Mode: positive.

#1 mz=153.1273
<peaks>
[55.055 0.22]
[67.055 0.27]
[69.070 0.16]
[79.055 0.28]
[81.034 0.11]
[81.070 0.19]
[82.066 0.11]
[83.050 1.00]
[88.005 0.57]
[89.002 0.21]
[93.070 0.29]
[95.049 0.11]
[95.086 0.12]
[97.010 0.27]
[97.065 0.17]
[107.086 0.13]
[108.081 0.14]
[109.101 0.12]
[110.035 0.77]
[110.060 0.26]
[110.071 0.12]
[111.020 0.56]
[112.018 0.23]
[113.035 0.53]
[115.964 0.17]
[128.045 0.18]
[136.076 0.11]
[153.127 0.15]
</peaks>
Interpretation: C10H17O+; most likely C10H16O as [M+H]+. No structure assigned. Elutes at 5.6 min.

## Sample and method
Species: Mus musculus
Instrument: Q Exactive Plus
Time: 17 days after infection
Method: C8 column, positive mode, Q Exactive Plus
Treatment: infected, carnitine
Health: acute Chagas disease
Strain: C3H/HeJ
Material: liver
Project: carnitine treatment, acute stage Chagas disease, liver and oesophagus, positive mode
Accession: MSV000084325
